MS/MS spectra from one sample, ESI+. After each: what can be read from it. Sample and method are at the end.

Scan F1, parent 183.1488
100.0782 54
103.0513 54
115.1213 177
156.1380 999 C9H18NO+ (HCN lost)
157.1387 126
164.0496 53
183.1492 268 C10H19N2O+ (precursor)
Assignment: Likely formula C10H18N2O ([M+H]+, ion C10H19N2O+). This scan alone may not settle the call. Estimated probability 0.87. tR 173 s.

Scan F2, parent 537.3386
171.0649 53 C8H11O4+
279.1923 999 C15H28NaO3+
280.1933 153
281.1962 41
537.3400 541 C28H50NaO8+ (precursor)
Assignment: Tentatively CC(C)(C)CC(C)(C)c1ccc(OCCOCCOCCOCCOCCOCCOCCO)cc1 (C28H50O8, [M+Na]+). This scan alone may not settle the call. Estimated probability 0.64. tR 329 s.
Chance of each structure for C28H50O8 [M+Na]+: CC(C)(C)CC(C)(C)c1ccc(OCCOCCOCCOCCOCCOCCOCCO)cc1 0.64; something else 0.36

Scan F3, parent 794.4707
134.0961 999 C9H12N+
135.0994 78
170.1177 55 C9H16NO2+
180.1017 114 C10H14NO2+
198.1117 148 C10H16NO3+
220.1693 208 C14H22NO+
221.1721 54
262.1439 231 C15H20NO3+
331.2007 255 C19H27N2O3+
359.1962 160 C20H27N2O4+
444.2851 81 C25H38N3O4+
472.2796 90 C26H38N3O5+
547.3101 53 C28H43N4O7+
794.4700 892 C43H64N5O9+ (precursor)
Assignment: Likely formula C43H63N5O9 ([M+H]+, ion C43H64N5O9+). Class: Peptidomimetics. Estimated probability 0.75. tR 372 s.
Chance of each structure for C43H63N5O9 [M+H]+: Pitipeptolide E, C#CCCCC1OC(=O)CNC(=O)C(C(C)CC)NC(=O)C2CCCN2C(=O)C(C(C)C)OC(=O)C(Cc2ccccc2)N(C)C(=O)C(C(C)C)NC(=O)C1(C)C 0.20; Dudawalamide C, C#CCCCC1OC(=O)CNC(=O)C(Cc2ccccc2)N(C)C(=O)C2CCCN2C(=O)C(C(C)C)OC(=O)C(C(C)C)N(C)C(=O)C(C(C)C)NC(=O)C1(C)C 0.11; Pitipeptolide F, C#CCCCC1OC(=O)CNC(=O)C(C(C)C)NC(=O)C2CCCN2C(=O)C(C(C)CC)OC(=O)C(Cc2ccccc2)N(C)C(=O)C(C(C)C)NC(=O)C1(C)C 0.03; something else 0.66

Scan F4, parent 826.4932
489.1566 59 C20H26N4NaO9+
491.1703 53
502.3113 75
503.3234 59
612.3560 52
704.3817 66
707.4340 88
708.4358 97 C35H63N3NaO10+ (C7H6N2 lost)
735.2316 90
736.2200 61
737.2209 63
765.5081 48
805.5112 56
826.4940 999 C42H69N5NaO10+ (precursor)
Assignment: Likely formula C42H69N5O10 ([M+Na]+, ion C42H69N5NaO10+). Another ion of the same compound would help confirm this. Estimated probability 0.88. tR 384 s.

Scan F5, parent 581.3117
407.2210 22
421.2373 117
422.2425 43
465.2294 16
479.2444 26
480.2467 17
493.2580 53 C31H33N4O2+ (C4H8O2 lost)
494.2663 88 C33H36NO3+ (C2H5N3O lost)
495.2698 38
507.2716 22 C32H35N4O2+ (C3H6O2 lost)
508.2784 14
553.2792 124 C33H37N4O4+ (C2H4 lost)
554.2832 52
581.3118 999 C35H41N4O4+ (precursor)
Assignment: Likely formula C35H40N4O4 ([M+H]+, ion C35H41N4O4+). Estimated probability 0.82. tR 421 s.

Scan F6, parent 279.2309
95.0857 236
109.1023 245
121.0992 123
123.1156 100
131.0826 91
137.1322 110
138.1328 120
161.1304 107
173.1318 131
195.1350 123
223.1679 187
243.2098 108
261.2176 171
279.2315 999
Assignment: Composition C18H31O2+; not identified further. This scan alone may not settle the call. tR 426 s.

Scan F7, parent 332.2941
103.0546 34 C8H7+
103.0976 13
105.0697 269 C8H9+
106.0732 22
107.0804 14
109.1011 14 C8H13+
122.0970 24 C8H12N+
123.1023 14
193.1946 20 C14H25+ (C8H13NO lost)
228.2293 12
273.1050 13
332.2935 999 C22H38NO+ (precursor)
Assignment: Ion formula probably C22H38NO+. This scan alone may not settle the call. Estimated probability 0.86. tR 468 s.

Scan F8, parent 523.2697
149.0928 58
407.2209 66 C27H27N4+ (C5H8O3 lost)
421.1996 101 C27H25N4O+ (C5H10O2 lost)
421.2422 97
435.2205 353
436.2284 68
449.2318 95 C29H29N4O+ (C3H6O2 lost)
450.2403 219 C31H32NO2+ (CH3N3O lost)
451.2481 74 C29H31N4O+ (C3H4O2 lost)
479.2535 60 C31H33N3O2+•
495.2742 145 C31H35N4O2+ (CO lost)
496.2583 65 C31H34N3O3+ (HCN lost)
496.2893 91
523.2699 999 C32H35N4O3+ (precursor)
Assignment: Likely formula C32H34N4O3 ([M+H]+, ion C32H35N4O3+). Class: Tetrapyrroles and derivatives. This scan alone may not settle the call. Estimated probability 0.82. tR 492 s.

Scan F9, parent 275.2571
117.0981 53
125.0946 50
139.1119 60 C9H15O+ (C7H20O2 lost)
145.1209 75 C8H17O2+ (C8H18O lost)
177.1408 54
177.1647 83
207.1747 66
219.1984 42
257.2458 999 C16H33O2+ (H2O lost)
258.2499 122
259.2464 49
275.2569 430 C16H35O3+ (precursor)
Assignment: Ion formula probably C16H35O3+. Another ion of the same compound would help confirm this. Estimated probability 0.86. tR 493 s.

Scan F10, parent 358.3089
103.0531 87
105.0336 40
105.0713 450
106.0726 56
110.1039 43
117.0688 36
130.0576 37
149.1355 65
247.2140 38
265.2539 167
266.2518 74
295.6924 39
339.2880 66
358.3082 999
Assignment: Ion formula probably C24H40NO+. tR 497 s.

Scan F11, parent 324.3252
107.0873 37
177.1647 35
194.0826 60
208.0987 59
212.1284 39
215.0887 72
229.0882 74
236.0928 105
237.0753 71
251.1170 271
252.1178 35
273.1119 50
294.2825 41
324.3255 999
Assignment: Ion formula probably C21H42NO+. This scan alone may not settle the call. tR 505 s.

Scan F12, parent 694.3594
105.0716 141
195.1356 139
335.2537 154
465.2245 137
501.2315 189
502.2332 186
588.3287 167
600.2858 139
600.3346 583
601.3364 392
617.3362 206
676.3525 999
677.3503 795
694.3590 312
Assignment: Ion formula probably C40H48N5O6+. This scan alone may not settle the call. tR 514 s.

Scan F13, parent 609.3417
421.2370 98
422.2444 70
435.2474 67
467.7257 59
479.2347 95
493.2550 86
507.2745 73 C32H35N4O2+ (C5H10O2 lost)
521.2939 63
522.2944 191 C33H38N4O2+•
523.2974 66
580.3008 63 C35H40N4O4+•
581.3125 196 C35H41N4O4+ (C2H4 lost)
582.3205 71 C35H42N4O4+•
609.3410 999 C37H45N4O4+ (precursor)
Assignment: Ion formula probably C37H45N4O4+. Estimated probability 0.65. tR 528 s.
Chance of each structure for C37H44N4O4 [M+H]+: CCOC(=O)CCC1=C(C)c2cc3[nH]c(cc4[nH]c(cc5nc(cc1n2)C(CCC(=O)OCC)=C5C)c(C)c4CC)c(C)c3C (in silico) 0.07; CCOC(=O)CCC1=C(C)C2=NC1=CC1=NC(=CC3=NC(=CC4=NC(=C2)C(CC)=C4C)C=C3C)C(C)(C)C1CCC(=O)OCC (in silico) 0.04; CCOC(=O)CCC1=C(CCC(=O)OCC)c2cc3[nH]c(cc4cc(C)c(cc5nc(cc1n2)C(CC)=C5C)[nH]4)c(C)c3CC 0.04; something else 0.85

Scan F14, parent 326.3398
102.0909 25 C5H12NO+
110.1032 9
116.1073 13 C6H14NO+
144.1365 10
158.1533 20 C9H20NO+ (C12H24 lost)
159.1586 9
200.2008 11 C12H26NO+ (C9H18 lost)
256.2621 175 C16H34NO+ (C5H10 lost)
257.2661 39
267.2623 8
268.2725 8
285.2879 11
324.3212 13
326.3405 999 C21H44NO+ (precursor)
Assignment: [M+H]+ of C21H43NO; probably amylamine-C16:0, CCCCCCCCCCCCCCCC(=O)NCCCCC or a near isomer. This scan alone may not settle the call. Estimated probability 0.75. tR 545 s.
Chance of each structure for C21H43NO [M+H]+: amylamine-C16:0, CCCCCCCCCCCCCCCC(=O)NCCCCC 0.25; N-dodecylnonanamide, CCCCCCCCCCCCNC(=O)CCCCCCCC 0.05; N-(3-methylbutyl)hexadecanamide, CCCCCCCCCCCCCCCC(=O)NCCC(C)C 0.03; something else 0.67

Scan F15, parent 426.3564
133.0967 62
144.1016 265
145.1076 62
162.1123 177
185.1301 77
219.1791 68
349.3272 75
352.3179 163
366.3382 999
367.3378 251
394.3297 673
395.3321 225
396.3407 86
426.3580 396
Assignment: Losses from the precursor: CH4O to 394.3297. By mass alone: 162.1123 C7H16NO3+, 144.1016 C7H14NO2+, 133.0967 C5H13N2O2+. tR 550 s.

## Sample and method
Organism or sample type: Alcyonacea (coral)
MS platform: maXis 4G
Preparation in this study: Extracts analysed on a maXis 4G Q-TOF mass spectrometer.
Material: coral extract
Method: maXis 4G, LC-MS/MS
Data set: SIO coral
Accession: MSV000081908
